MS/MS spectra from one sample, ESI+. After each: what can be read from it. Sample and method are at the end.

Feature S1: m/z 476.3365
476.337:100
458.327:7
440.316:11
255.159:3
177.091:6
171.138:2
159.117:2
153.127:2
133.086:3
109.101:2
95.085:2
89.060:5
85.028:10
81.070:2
Precursor loses H2O to 458.327, 2 H2O to 440.316. C28H46NO5+; most likely C28H45NO5 as [M+H]+. No structure assigned. Estimated probability 0.72. RT = 260 s

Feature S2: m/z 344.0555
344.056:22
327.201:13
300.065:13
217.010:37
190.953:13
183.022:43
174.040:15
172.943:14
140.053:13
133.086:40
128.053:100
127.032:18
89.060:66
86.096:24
Precursor loses CO2 to 300.065. Small ions: 89.060 C4H9O2+, 86.096 C5H12N+. Often a marker: 89.060 (polyethylene glycol unit), 86.096 (leucine or isoleucine immonium); isomers are possible. RT = 195 s

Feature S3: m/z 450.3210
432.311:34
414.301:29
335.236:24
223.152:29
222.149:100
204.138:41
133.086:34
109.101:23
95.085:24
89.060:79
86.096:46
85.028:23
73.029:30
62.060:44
Precursor loses H2O to 432.311, 2 H2O to 414.301. C26H44NO5+; most likely C26H43NO5 as [M+H]+. No structure assigned. Class: Steroids and steroid derivatives. Estimated probability 0.84. RT = 247 s.
Candidates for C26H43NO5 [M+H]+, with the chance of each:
- CC(CCC(=O)OCCN)C1CCC2C3C(O)CC4CC(=O)CCC4(C)C3CC(O)C12C (in silico): 0.06
- CC(C=CC(=O)OCCN)C1CCC2C3C(O)C(O)C4CC(O)CCC4(C)C3CCC12C (in silico): 0.06
- none of these: 0.88

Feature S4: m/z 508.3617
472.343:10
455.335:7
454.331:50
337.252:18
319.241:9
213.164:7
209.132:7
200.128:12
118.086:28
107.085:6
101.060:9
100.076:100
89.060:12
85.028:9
Precursor loses 3 H2O to 454.331. [M+H]+ of C29H49NO6; probably Val-CA, CC(C)C(NC(=O)CCC(C)C1CCC2C3C(O)CC4CC(O)CCC4(C)C3CC(O)C12C)C(=O)O or a near isomer. Class: Steroids and steroid derivatives. Estimated probability 0.70. RT = 246 s

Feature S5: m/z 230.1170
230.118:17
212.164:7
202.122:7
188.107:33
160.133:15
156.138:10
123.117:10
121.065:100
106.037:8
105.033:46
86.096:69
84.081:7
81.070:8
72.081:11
Precursor loses C2H2O to 188.107. C14H16NO2+; most likely C14H15NO2 as [M+H]+. No structure assigned. Estimated probability 0.79. RT = 263 s

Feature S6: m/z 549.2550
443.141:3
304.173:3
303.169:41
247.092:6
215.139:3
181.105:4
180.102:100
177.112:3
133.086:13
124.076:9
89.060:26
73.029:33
Small ions: 124.076 C7H10NO+, 89.060 C4H9O2+, 73.029 C3H5O2+. Often a marker: 89.060 (polyethylene glycol unit); isomers are possible. Tentative formulas, best first: C26H37N4O9+ 0.23. RT = 188 s

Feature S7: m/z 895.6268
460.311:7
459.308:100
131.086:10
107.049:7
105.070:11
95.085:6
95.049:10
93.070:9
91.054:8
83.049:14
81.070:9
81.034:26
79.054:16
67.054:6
Small ions: 131.086 C10H11+, 105.070 C8H9+, 95.049 C6H7O+, 93.070 C7H9+, 83.049 C5H7O+, 81.070 C6H9+, 81.034 C5H5O+, 79.054 C6H7+. RT = 269 s

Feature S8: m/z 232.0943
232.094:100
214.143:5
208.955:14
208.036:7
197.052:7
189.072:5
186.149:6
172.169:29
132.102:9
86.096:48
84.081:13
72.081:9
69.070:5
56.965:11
Composition C11H15NNaO3+; not identified further. Another ion of the same compound would help confirm this. RT = 212 s

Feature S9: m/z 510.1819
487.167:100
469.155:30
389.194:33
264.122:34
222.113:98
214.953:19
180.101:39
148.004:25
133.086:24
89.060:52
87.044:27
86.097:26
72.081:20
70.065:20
Small ions: 89.060 C4H9O2+, 87.044 C4H7O2+, 86.097 C5H12N+, 72.081 C4H10N+, 70.065 C4H8N+. Often a marker: 89.060 (polyethylene glycol unit), 86.097 (leucine or isoleucine immonium), 70.065 (proline immonium); isomers are possible. RT = 203 s

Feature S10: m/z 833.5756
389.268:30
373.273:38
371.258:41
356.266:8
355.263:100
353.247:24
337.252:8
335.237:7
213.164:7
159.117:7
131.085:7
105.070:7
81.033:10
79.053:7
Small ions: 159.117 C12H15+, 131.085 C10H11+, 105.070 C8H9+. RT = 257 s

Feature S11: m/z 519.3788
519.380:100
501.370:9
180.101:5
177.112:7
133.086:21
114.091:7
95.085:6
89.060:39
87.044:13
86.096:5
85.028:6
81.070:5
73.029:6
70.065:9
Precursor loses H2O to 501.370. Best ion formula, uncertain: C30H51N2O5+. Another ion of the same compound would help confirm this. Estimated probability 0.76. RT = 221 s

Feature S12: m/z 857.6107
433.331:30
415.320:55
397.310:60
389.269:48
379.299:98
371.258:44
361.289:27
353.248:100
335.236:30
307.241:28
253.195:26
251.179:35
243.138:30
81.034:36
Small ions: 81.034 C5H5O+. RT = 276 s

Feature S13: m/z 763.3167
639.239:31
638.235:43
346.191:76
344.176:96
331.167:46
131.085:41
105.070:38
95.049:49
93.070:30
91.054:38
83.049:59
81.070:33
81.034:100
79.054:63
Small ions: 131.085 C10H11+, 105.070 C8H9+, 95.049 C6H7O+, 91.054 C7H7+, 83.049 C5H7O+, 81.070 C6H9+, 81.034 C5H5O+, 79.054 C6H7+. Often a marker: 91.054 (benzyl or tropylium); isomers are possible. RT = 248 s

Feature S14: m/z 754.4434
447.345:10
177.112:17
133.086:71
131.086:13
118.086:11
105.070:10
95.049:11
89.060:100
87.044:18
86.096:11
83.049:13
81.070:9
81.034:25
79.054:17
Small ions: 131.086 C10H11+, 118.086 C5H12NO2+, 95.049 C6H7O+, 89.060 C4H9O2+, 87.044 C4H7O2+, 83.049 C5H7O+, 81.034 C5H5O+, 79.054 C6H7+. Often a marker: 89.060 (polyethylene glycol unit); isomers are possible. RT = 185 s

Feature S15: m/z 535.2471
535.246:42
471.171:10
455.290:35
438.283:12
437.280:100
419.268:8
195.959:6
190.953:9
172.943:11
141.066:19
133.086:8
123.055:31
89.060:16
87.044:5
Precursor loses SO3 to 455.290. Best ion formula, uncertain: C27H39N2O7S+. Estimated probability 0.57. RT = 221 s

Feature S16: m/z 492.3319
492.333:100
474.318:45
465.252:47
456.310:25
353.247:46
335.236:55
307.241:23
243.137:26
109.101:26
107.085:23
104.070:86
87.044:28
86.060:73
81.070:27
Precursor loses 2 H2O to 456.310. C28H46NO6+; most likely C28H45NO6 as [M+H]+. No structure assigned. Class: Steroids and steroid derivatives. Estimated probability 0.90. RT = 257 s.
Candidates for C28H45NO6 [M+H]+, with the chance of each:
- CC(CCC(=O)NCCCC(=O)O)C1CCC2C3C(O)CC4CC(O)CCC4(C)C3CC(=O)C12C (in silico): 0.13
- none of these: 0.87

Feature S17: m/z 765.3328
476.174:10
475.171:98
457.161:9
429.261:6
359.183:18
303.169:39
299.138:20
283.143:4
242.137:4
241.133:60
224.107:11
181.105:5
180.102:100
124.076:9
C39H49N4O12+; most likely C39H48N4O12 as [M+H]+. No structure assigned. Class: Tetrapyrroles and derivatives. A better scan would help confirm this. Estimated probability 0.71. RT = 292 s

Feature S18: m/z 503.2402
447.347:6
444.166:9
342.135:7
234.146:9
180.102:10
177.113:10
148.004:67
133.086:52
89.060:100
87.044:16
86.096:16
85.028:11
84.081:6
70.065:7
Best ion formula, uncertain: C21H40N2NaO8S+. Another ion of the same compound would help confirm this. Estimated probability 0.69. RT = 198 s

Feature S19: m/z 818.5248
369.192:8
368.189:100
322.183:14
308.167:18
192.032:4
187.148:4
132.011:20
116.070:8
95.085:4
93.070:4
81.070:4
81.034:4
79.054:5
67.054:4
Best ion formula, uncertain: C42H76NO14+. Another ion of the same compound would help confirm this. RT = 283 s

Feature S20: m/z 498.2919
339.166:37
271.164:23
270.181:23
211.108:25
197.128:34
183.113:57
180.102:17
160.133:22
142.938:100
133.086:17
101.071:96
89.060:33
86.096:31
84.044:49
Main product ions: 339.166 C15H23N4O5+, 183.113 C9H15N2O2+, 101.071 C4H9N2O+, 84.044 C4H6NO+. C23H40N5O7+; most likely C23H39N5O7 as [M+H]+. No structure assigned. Estimated probability 0.88. RT = 220 s

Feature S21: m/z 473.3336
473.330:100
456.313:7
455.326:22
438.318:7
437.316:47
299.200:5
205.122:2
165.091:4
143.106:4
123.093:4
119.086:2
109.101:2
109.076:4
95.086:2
Small ions: 143.106 C8H15O2+, 119.086 C9H11+, 109.076 C6H9N2+. RT = 284 s

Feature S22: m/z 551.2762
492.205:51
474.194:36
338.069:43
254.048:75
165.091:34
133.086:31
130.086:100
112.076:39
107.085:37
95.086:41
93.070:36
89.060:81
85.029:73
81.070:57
Precursor loses C3H9N to 492.205. Small ions: 130.086 C6H12NO2+, 112.076 C6H10NO+, 107.085 C8H11+, 95.086 C7H11+, 93.070 C7H9+, 89.060 C4H9O2+, 85.029 C4H5O2+, 81.070 C6H9+. Often a marker: 89.060 (polyethylene glycol unit); isomers are possible. RT = 285 s

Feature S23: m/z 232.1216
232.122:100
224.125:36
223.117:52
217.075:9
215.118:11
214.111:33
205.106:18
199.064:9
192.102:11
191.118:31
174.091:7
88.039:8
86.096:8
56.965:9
Precursor loses H2O to 214.111. Small ions: 86.096 C5H12N+. RT = 292 s

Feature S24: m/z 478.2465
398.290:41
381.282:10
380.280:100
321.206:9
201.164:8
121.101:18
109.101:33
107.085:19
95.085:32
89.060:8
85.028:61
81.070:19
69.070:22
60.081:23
Precursor loses SO3 to 398.290. Best ion formula, uncertain: C22H40NO8S+. Estimated probability 0.61. RT = 253 s

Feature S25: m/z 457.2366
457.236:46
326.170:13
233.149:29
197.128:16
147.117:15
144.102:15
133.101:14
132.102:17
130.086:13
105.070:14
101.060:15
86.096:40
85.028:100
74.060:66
Small ions: 147.117 C11H15+, 144.102 C7H14NO2+, 132.102 C6H14NO2+, 105.070 C8H9+, 101.060 C5H9O2+, 86.096 C5H12N+, 85.028 C4H5O2+, 74.060 C3H8NO+. Often a marker: 86.096 (leucine or isoleucine immonium); isomers are possible. Tentative formulas, best first: C22H37N2O6S+ 0.23. RT = 198 s

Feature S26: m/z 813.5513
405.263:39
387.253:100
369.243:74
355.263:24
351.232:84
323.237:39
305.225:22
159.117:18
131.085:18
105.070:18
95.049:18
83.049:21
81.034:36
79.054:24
Best ion formula, uncertain: C48H77O10+. Estimated probability 0.63. RT = 262 s

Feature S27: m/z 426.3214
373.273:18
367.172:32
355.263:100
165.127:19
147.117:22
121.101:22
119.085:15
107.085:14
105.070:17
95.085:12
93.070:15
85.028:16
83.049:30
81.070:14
[M+NH4]+ of C24H40O5; probably cholic acid, CC(CCC(=O)O)C1CCC2C3C(O)CC4CC(O)CCC4(C)C3CC(O)C12C or a near isomer. Class: Steroids and steroid derivatives. Estimated probability 0.87. RT = 258 s.
Candidates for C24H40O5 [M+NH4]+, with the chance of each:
- cholic acid, CC(CCC(=O)O)C1CCC2C3C(O)CC4CC(O)CCC4(C)C3CC(O)C12C: 0.22
- avicholic acid, CC(CCC(=O)O)C1C(O)CC2C3C(O)CC4CC(O)CCC4(C)C3CCC21C: 0.08
- CC(CCC(=O)O)C1CC(O)C2C3CCC4CC(O)CCC4(C)C3C(O)CC12C: 0.08
- CC(CCC(=O)O)C1C(O)CC2C3C(O)CC4CCCCC4(C)C3CC(O)C21C: 0.08
- CC(CCC(=O)O)C1CCC2C3C(O)CC4CC(O)CCC4(C)C3C(O)CC12C: 0.07
- none of these: 0.47

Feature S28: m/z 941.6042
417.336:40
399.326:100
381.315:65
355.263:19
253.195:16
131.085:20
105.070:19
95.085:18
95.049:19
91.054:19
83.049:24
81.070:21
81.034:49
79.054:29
Small ions: 131.085 C10H11+, 105.070 C8H9+, 95.049 C6H7O+, 91.054 C7H7+, 83.049 C5H7O+, 81.070 C6H9+, 81.034 C5H5O+, 79.054 C6H7+. Often a marker: 91.054 (benzyl or tropylium); isomers are possible. RT = 257 s

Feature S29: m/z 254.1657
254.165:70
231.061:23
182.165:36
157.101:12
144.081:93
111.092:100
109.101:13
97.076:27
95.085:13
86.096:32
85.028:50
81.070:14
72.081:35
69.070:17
Best ion formula, uncertain: C16H20N3+. A better scan would help confirm this. Estimated probability 0.54. RT = 210 s

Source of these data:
Sample origin: Homo sapiens
Acquired on: Q Exactive
Study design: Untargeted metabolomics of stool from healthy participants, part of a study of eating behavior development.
This injection: clinical group: healthy; extract: ethanol-water (9:1); material: stool; method: C18 RP-UHPLC, Q Exactive, positive mode
Project: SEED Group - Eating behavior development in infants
Keywords: Metabolomics
